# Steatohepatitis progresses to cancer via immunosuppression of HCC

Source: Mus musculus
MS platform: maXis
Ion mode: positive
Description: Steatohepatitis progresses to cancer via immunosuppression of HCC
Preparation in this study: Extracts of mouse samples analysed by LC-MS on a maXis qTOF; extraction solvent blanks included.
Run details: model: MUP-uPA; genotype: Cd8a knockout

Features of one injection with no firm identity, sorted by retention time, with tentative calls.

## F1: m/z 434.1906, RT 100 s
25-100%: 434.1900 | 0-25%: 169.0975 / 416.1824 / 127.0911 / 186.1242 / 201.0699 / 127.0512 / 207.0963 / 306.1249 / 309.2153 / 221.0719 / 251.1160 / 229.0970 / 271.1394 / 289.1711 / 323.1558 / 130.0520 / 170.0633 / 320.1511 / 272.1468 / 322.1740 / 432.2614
Ion formula probably C17H32N5O4S2+. A better scan would help confirm this.
Peak assignments: 127.0512 C5H7N2O2+ | 169.0975 C8H13N2O2+ | 170.0633 C8H12NOS+ | 186.1242 C8H16N3O2+ | 271.1394 C11H19N4O4+ | 289.1711 C12H25N4O2S+ | 416.1824 C17H30N5O3S2+ | 434.1900 C17H32N5O4S2+ precursor

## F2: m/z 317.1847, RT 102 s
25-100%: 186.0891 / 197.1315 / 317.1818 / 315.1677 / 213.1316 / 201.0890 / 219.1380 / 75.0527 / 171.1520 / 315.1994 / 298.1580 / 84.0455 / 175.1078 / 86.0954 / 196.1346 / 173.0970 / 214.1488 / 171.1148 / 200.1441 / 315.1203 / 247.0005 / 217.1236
Ion formula probably C13H25N4O5+. A better scan would help confirm this.

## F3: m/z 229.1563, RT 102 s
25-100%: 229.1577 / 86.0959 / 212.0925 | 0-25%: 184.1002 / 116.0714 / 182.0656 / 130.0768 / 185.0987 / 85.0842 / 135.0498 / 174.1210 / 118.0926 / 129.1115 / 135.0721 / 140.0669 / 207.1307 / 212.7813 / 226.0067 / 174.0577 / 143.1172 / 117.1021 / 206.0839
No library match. No confident formula. Fragments with one fitting formula: 117.1021 C5H13N2O+, 116.0714 C5H10NO2+, 86.0959 C5H12N+. Often a marker: 86.0959 (leucine or isoleucine immonium); isomers are possible.

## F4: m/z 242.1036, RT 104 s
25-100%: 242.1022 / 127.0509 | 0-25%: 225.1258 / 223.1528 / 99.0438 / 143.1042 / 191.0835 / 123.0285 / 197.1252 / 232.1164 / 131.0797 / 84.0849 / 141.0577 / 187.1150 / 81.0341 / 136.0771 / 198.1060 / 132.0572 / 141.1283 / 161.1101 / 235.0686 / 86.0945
Ion formula probably C11H16NO5+. A better scan would help confirm this.

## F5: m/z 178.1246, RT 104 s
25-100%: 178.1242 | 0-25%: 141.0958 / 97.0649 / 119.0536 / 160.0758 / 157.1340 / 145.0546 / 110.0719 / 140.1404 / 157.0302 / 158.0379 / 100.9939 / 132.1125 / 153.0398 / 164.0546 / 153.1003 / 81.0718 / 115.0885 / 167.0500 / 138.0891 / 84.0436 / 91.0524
Ion formula probably C11H16NO+. A better scan would help confirm this.

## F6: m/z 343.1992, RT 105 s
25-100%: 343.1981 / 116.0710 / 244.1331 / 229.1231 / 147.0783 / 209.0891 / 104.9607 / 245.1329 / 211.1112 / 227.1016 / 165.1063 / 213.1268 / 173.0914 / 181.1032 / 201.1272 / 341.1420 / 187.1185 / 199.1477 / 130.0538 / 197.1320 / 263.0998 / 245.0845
Ion formula probably C15H27N4O5+. A better scan would help confirm this.
Peak assignments: 116.0710 C5H10NO2+ | 173.0914 C7H13N2O3+ | 187.1185 C7H15N4O2+ | 209.0891 C5H13N4O5+ | 227.1016 C10H15N2O4+ | 343.1981 C15H27N4O5+ precursor

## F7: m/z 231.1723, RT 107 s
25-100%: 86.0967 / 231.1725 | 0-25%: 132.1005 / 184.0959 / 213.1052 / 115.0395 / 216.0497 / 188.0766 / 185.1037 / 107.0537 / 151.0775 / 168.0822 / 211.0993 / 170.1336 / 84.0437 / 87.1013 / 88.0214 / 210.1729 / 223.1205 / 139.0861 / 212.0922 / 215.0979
Ion formula probably C11H23N2O3+. Class: Carboxylic acids and derivatives.
Peak assignments: 86.0967 C5H12N+ | 115.0395 C5H7O3+ | 132.1005 C6H14NO2+ | 231.1725 C11H23N2O3+ precursor

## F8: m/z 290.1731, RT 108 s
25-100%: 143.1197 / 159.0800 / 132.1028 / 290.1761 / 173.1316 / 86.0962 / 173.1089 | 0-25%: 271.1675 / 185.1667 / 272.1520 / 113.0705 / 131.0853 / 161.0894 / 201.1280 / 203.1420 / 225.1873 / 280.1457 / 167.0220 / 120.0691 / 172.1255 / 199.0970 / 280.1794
Ion formula C12H24N3O5+; adduct and structure open. A better scan would help confirm this.

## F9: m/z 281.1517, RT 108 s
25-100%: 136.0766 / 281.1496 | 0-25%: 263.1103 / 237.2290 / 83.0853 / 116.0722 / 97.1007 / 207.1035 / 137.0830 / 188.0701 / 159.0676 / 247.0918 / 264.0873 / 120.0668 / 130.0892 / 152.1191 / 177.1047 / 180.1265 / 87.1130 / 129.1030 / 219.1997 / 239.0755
C14H21N2O4+; most likely C14H20N2O4 as [M+H]+. No structure assigned. A better scan would help confirm this.
Peak assignments: 83.0853 C6H11+ | 97.1007 C7H13+ | 116.0722 C5H10NO2+ | 120.0668 C4H10NO3+ | 129.1030 C6H13N2O+ | 136.0766 C8H10NO+ | 188.0701 C11H10NO2+ | 207.1035 C12H15O3+ | 281.1496 C14H21N2O4+ precursor
Structure candidates for C14H20N2O4 [M+H]+, most likely first: Tyrosyl-Valine, CC(C)C(NC(=O)C(N)Cc1ccc(O)cc1)C(=O)O 0.26 | CCCC(NC(=O)C(N)Cc1ccc(O)cc1)C(=O)O (in silico) 0.04 | something else 0.70

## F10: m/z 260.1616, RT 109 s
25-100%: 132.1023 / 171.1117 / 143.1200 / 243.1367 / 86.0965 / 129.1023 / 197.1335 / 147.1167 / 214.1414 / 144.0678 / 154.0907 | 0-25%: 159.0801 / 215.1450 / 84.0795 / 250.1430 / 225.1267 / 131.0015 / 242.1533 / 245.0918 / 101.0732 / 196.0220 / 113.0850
Ion formula C11H22N3O4+; adduct and structure open. A better scan would help confirm this.

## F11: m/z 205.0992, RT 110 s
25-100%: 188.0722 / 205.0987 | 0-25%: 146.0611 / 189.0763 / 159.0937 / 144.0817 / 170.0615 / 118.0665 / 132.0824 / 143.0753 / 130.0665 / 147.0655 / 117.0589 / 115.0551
[M+H]+ of C11H12N2O2, probably Tryptophan, NC(Cc1c[nH]c2ccccc12)C(=O)O. Class: Indoles and derivatives.
Peak assignments: 144.0817 C10H10N+ | 146.0611 C9H8NO+ | 188.0722 C11H10NO2+ | 205.0987 C11H13N2O2+ precursor
Structure candidates for C11H12N2O2 [M+H]+, most likely first: Tryptophan, NC(Cc1c[nH]c2ccccc12)C(=O)O 0.84 | something else 0.16

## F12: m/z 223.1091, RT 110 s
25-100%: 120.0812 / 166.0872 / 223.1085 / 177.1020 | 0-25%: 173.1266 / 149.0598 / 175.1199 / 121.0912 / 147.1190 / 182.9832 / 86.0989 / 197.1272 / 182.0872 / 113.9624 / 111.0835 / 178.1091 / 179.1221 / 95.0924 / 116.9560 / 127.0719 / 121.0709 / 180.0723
Tentatively Glycyl-phenylalanine, NCC(=O)NC(Cc1ccccc1)C(=O)O or a related isomer (C11H14N2O3, [M+H]+). Class: Carboxylic acids and derivatives.
Peak assignments: 120.0812 C8H10N+ | 149.0598 C9H9O2+ | 166.0872 C9H12NO2+ | 177.1020 C10H13N2O+ | 223.1085 C11H15N2O3+ precursor
Structure candidates for C11H14N2O3 [M+H]+, most likely first: Glycyl-phenylalanine, NCC(=O)NC(Cc1ccccc1)C(=O)O 0.58 | something else 0.42

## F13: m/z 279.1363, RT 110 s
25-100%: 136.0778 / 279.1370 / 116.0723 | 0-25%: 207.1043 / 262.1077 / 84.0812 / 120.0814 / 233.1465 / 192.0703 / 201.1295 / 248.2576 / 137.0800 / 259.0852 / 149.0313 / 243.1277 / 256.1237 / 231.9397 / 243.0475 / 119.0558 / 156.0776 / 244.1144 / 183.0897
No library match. Candidate ion formulas, none certain: C11H23N2O4S+, score 0.49. Precursor loses NH3 to 262.1077. Fragments with one fitting formula: 84.0812 C5H10N+.

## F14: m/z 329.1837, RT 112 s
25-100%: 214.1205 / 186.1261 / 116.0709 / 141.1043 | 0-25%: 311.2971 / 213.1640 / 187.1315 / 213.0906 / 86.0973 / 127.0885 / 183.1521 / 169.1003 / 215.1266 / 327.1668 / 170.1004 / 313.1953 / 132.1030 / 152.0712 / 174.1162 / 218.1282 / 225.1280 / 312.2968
Ion formula probably C14H25N4O5+. A better scan would help confirm this.
Peak assignments: 86.0973 C5H12N+ | 116.0709 C5H10NO2+ | 132.1030 C6H14NO2+ | 152.0712 C8H10NO2+ | 186.1261 C13H16N+ | 218.1282 C12H16N3O+
Structure candidates for C14H24N4O5 [M+H]+, most likely first: Asn-Val-Pro, CC(C)C(NC(=O)C(N)CC(N)=O)C(=O)N1CCCC1C(=O)O 0.12 | something else 0.88

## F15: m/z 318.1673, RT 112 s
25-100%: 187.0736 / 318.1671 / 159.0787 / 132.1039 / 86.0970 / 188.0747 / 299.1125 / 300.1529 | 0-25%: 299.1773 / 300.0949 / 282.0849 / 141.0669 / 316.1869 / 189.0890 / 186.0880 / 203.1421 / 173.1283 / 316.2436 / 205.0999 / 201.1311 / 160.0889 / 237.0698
C13H24N3O6+; most likely C13H23N3O6 as [M+H]+. No structure assigned. A better scan would help confirm this.
Peak assignments: 86.0970 C5H12N+ | 141.0669 C6H9N2O2+ | 173.1283 C8H17N2O2+ | 186.0880 C7H12N3O3+ | 300.1529 C13H22N3O5+ | 318.1671 C13H24N3O6+ precursor
Structure candidates for C13H23N3O6 [M+H]+, most likely first: Glu-Gly-Ile, CCC(C)C(NC(=O)CNC(=O)C(N)CCC(=O)O)C(=O)O 0.13 | Glu-Gly-Leu, CC(C)CC(NC(=O)CNC(=O)C(N)CCC(=O)O)C(=O)O 0.05 | Gly-Glu-Ile, CCC(C)C(NC(=O)C(CCC(=O)O)NC(=O)CN)C(=O)O 0.04 | something else 0.78

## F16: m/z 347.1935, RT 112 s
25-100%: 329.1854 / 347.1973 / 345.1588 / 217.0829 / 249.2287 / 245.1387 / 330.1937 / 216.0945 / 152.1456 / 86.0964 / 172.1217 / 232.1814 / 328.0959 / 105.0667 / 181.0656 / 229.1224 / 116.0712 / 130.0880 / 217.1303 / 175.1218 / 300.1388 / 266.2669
Ion formula probably C14H27N4O6+. A better scan would help confirm this.

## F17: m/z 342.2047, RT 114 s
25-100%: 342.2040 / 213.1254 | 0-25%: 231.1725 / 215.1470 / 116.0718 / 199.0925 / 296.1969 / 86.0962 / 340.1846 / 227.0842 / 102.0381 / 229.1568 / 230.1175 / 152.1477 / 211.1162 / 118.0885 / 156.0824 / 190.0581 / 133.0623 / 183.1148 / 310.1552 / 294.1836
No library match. No confident formula. Precursor loses CH2O2 to 296.1969. Fragments with one fitting formula: 116.0718 C5H10NO2+, 86.0962 C5H12N+. Often a marker: 86.0962 (leucine or isoleucine immonium); isomers are possible.

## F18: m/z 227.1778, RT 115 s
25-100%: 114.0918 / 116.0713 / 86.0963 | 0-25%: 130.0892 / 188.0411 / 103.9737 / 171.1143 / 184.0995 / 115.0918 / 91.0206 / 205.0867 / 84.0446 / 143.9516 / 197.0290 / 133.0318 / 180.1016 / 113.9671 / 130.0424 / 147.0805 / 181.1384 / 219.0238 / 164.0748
Ion formula probably C12H23N2O2+. The call may need more than this one scan.
Peak assignments: 86.0963 C5H12N+ | 114.0918 C6H12NO+ | 116.0713 C5H10NO2+ | 171.1143 C8H15N2O2+

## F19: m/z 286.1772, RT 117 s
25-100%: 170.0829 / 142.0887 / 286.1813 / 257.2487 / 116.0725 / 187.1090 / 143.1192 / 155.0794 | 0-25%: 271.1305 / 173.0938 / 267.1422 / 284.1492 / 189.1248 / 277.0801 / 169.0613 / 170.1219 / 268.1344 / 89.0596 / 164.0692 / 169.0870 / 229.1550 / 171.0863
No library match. No confident formula. Fragments with one fitting formula: 143.1192 C7H15N2O+, 89.0596 C4H9O2+.

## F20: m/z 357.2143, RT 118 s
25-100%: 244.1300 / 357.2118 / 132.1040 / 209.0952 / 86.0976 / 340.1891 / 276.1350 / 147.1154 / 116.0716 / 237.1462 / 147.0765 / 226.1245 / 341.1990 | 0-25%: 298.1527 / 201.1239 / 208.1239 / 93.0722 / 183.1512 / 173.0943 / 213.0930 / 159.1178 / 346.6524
Ion formula probably C16H29N4O5+. A better scan would help confirm this.
Peak assignments: 86.0976 C5H12N+ | 116.0716 C5H10NO2+ | 147.0765 C5H11N2O3+ | 147.1154 C11H15+ | 159.1178 C12H15+ | 201.1239 C9H17N2O3+ | 213.0930 C14H13O2+ | 226.1245 C15H16NO+ | 244.1300 C10H18N3O4+ | 276.1350 C14H18N3O3+ | 340.1891 C16H26N3O5+ | 357.2118 C16H29N4O5+ precursor
Structure candidates for C16H28N4O5 [M+H]+, most likely first: Leu-Pro-Gln, CC(C)CC(N)C(=O)N1CCCC1C(=O)NC(CCC(N)=O)C(=O)O 0.14 | Ile-Pro-Gln, CCC(C)C(N)C(=O)N1CCCC1C(=O)NC(CCC(N)=O)C(=O)O 0.08 | Ile-Gln-Pro, CCC(C)C(N)C(=O)NC(CCC(N)=O)C(=O)N1CCCC1C(=O)O 0.06 | Leu-Gln-Pro, CC(C)CC(N)C(=O)NC(CCC(N)=O)C(=O)N1CCCC1C(=O)O 0.05 | something else 0.67

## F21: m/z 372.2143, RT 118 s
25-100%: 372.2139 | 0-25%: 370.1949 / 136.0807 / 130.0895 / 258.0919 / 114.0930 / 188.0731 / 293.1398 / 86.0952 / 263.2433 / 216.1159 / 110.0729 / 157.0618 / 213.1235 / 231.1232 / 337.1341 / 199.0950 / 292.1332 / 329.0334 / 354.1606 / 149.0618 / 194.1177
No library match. No confident formula. Fragments with one fitting formula: 86.0952 C5H12N+. Often a marker: 86.0952 (leucine or isoleucine immonium); isomers are possible.

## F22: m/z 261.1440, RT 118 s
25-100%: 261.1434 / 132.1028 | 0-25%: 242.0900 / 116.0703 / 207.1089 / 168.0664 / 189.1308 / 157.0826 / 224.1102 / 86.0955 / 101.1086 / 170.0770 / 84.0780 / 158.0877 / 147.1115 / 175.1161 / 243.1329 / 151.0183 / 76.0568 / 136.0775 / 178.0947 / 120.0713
Tentatively gamma-Glutamylleucine, CC(C)CC(NC(=O)CCC(N)C(=O)O)C(=O)O or a related isomer (C11H20N2O5, [M+H]+). Class: Carboxylic acids and derivatives. A better scan would help confirm this.
Peak assignments: 86.0955 C5H12N+ | 101.1086 C5H13N2+ | 116.0703 C5H10NO2+ | 132.1028 C6H14NO2+ | 147.1115 C6H15N2O2+ | 168.0664 C8H10NO3+ | 243.1329 C11H19N2O4+ | 261.1434 C11H21N2O5+ precursor
Structure candidates for C11H20N2O5 [M+H]+, most likely first: gamma-Glutamylleucine, CC(C)CC(NC(=O)CCC(N)C(=O)O)C(=O)O 0.35 | gamma-Glu-Ile, CCC(C)C(NC(=O)CCC(N)C(=O)O)C(=O)O 0.11 | something else 0.54
